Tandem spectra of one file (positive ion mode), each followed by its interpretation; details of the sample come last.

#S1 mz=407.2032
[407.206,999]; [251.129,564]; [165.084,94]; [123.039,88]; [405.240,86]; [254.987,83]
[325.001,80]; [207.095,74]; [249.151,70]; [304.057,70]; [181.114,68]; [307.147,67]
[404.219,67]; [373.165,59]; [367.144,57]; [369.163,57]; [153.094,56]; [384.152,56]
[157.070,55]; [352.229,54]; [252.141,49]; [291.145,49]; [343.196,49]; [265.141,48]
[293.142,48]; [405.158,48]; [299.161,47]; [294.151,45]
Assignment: Tentative composition C22H31O7+. A better scan would help confirm this. RT = 3.7 min

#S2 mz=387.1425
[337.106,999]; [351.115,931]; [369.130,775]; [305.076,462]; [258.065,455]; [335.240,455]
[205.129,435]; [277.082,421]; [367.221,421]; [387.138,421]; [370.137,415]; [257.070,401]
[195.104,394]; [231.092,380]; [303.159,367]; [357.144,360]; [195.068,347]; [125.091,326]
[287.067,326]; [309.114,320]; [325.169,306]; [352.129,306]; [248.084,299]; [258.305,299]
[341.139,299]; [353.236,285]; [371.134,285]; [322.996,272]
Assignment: Tentative composition C21H23O7+. A better scan would help confirm this. Some main peaks are unassigned, so the spectrum may be mixed. RT = 3.7 min

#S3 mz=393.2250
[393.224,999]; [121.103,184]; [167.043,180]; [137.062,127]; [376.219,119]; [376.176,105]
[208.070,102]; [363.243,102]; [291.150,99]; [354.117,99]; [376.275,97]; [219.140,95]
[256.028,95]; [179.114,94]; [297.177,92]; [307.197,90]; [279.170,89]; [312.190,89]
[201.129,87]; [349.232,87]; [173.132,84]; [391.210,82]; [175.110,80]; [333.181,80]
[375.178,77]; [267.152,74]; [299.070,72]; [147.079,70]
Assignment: Tentative composition C20H34NaO6+. A better scan would help confirm this. RT = 3.7 min

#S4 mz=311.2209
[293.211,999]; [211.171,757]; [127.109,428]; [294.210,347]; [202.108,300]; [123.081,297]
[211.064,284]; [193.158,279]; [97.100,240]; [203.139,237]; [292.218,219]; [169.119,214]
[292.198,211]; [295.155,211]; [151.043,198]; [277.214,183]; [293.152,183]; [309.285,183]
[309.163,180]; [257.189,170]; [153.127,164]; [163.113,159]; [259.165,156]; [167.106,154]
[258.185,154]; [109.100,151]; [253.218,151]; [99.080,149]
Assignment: Precursor loses H2O to 293.211, 3 H2O to 257.189. Low-mass fragments fit 123.081 C8H11O+, 97.100 C7H13+. No confident formula. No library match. RT = 3.8 min

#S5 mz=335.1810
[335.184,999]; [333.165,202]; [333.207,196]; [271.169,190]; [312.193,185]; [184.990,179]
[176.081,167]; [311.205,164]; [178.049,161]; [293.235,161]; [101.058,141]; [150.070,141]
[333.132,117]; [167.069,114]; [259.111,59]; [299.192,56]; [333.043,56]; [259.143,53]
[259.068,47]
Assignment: Tentative composition C17H28NaO5+. A better scan would help confirm this. RT = 3.8 min

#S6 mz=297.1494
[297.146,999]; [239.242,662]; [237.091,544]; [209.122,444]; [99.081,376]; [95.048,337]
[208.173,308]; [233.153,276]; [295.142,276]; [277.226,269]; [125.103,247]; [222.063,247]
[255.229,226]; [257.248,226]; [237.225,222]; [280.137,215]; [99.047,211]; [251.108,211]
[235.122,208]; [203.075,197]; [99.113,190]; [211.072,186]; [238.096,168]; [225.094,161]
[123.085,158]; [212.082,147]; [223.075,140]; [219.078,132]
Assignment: Tentative composition C19H21O3+. A better scan would help confirm this. Some main peaks are unassigned, so the spectrum may be mixed. RT = 3.8 min

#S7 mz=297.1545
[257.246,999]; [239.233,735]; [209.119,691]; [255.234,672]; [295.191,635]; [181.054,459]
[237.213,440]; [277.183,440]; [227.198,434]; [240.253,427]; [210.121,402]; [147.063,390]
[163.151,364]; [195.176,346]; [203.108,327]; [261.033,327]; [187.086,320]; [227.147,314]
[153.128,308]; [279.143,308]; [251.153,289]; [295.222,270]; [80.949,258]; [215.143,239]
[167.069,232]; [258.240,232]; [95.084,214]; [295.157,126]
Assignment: Precursor loses H2O to 279.143. Low-mass fragments fit 153.128 C10H17O+. No confident formula. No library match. RT = 3.9 min

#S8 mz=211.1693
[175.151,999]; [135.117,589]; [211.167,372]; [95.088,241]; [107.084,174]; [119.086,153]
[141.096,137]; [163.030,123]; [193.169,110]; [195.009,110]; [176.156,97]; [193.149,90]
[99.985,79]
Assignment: Tentative composition C13H23O2+. RT = 3.9 min

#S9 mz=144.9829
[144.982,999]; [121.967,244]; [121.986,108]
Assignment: Tentative composition C5H2N2NaS+. A better scan would help confirm this. RT = 4.0 min

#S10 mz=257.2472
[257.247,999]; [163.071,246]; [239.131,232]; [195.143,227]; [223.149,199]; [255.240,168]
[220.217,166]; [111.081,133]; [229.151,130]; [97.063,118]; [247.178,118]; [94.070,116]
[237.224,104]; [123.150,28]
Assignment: Tentative composition C16H33O2+. A better scan would help confirm this. Some main peaks are unassigned, so the spectrum may be mixed. RT = 4.0 min

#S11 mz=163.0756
[163.076,999] (C10H11O2+ precursor); [105.035,437] (C7H5O+ (loss of C3H6O)); [131.054,91]; [135.037,54]
Assignment: Composition C10H11O2+; not identified further. A better scan would help confirm this. RT = 4.0 min.
Possible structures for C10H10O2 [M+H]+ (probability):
3-methoxy-1-phenylprop-2-en-1-one, COC=CC(=O)c1ccccc1 0.23
not listed 0.77

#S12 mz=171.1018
[171.100,999] (C9H15O3+ precursor); [107.086,174] (C8H11+ (loss of CH2O2 + H2O)); [99.045,171] (C5H7O2+ (loss of C4H8O)); [152.953,166]; [115.039,148] (C5H7O3+ (loss of C4H8)); [105.074,140]
[97.098,124]; [93.035,105] (C6H5O+ (loss of C3H10O2)); [135.075,84]; [143.911,47]
Assignment: Tentative composition C9H15O3+. RT = 4.0 min

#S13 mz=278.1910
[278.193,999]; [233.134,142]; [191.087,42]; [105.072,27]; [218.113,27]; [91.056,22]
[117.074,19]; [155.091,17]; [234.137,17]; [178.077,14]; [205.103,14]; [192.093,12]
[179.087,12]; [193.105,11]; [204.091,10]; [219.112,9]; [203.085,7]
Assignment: Precursor loses C2H7N to 233.134. Tentative formulas, best first: C20H24N+, score 0.63. Top candidate: [M+H]+ of C20H23N. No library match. RT = 4.1 min

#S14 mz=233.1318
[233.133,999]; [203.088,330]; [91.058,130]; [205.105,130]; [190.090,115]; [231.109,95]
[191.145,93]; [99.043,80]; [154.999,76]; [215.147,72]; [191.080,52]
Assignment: Composition C18H17+; not identified further. A better scan would help confirm this. RT = 4.1 min

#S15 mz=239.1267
[163.075,999] (C10H11O2+ (loss of C3H8O2)); [105.032,326] (C7H5O+); [117.091,145] (C6H13O2+); [164.084,106]; [95.090,70]; [239.126,67] (C13H19O4+ precursor)
[179.029,60]; [220.219,58]; [165.081,57]; [76.045,44]
Assignment: Likely formula C13H18O4 ([M+H]+, ion C13H19O4+). Likely class: Benzene and substituted derivatives. RT = 4.1 min.
Possible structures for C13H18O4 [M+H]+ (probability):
1-(2-hydroxypropoxy)propan-2-yl benzoate, CC(O)COCC(C)OC(=O)c1ccccc1 0.36
1-(1-hydroxypropan-2-yloxy)propan-2-yl benzoate, CC(CO)OCC(C)OC(=O)c1ccccc1 0.07
not listed 0.57

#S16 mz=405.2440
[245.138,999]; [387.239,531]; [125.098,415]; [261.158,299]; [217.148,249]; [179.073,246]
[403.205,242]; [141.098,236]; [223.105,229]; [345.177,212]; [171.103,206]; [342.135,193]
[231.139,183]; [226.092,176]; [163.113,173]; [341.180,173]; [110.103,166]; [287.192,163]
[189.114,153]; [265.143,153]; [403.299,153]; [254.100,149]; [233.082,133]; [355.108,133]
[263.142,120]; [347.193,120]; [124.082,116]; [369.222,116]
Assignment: Tentative composition C20H37O8+. A better scan would help confirm this. Some main peaks are unassigned, so the spectrum may be mixed. RT = 4.1 min

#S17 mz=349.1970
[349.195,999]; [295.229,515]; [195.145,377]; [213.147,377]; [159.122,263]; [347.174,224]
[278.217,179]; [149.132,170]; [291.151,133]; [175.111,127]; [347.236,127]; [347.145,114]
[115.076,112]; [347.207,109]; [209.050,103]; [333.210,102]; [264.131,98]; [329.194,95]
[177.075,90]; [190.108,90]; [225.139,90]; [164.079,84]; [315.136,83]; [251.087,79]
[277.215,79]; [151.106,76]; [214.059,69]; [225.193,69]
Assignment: Low-mass fragments fit 149.132 C11H17+, 115.076 C6H11O2+. No confident formula. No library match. RT = 4.1 min

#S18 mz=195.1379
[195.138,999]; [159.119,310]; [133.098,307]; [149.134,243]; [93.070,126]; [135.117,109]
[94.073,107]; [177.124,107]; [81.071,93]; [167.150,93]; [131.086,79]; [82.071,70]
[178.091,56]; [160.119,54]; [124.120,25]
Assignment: Likely formula C12H18O2 ([M+H]+, ion C12H19O2+). RT = 4.2 min

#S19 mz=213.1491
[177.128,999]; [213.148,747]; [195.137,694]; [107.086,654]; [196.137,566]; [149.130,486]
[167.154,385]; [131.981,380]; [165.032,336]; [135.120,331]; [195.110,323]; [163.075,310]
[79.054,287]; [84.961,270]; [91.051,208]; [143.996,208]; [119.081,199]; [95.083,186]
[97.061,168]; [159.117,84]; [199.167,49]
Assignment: Tentative composition C12H21O3+. Some main peaks are unassigned, so the spectrum may be mixed. RT = 4.2 min

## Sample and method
Acquired on: maXis
Study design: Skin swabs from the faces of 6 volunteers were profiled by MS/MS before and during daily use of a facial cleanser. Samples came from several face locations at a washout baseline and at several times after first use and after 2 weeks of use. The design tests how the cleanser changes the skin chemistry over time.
Run type: blank
Title: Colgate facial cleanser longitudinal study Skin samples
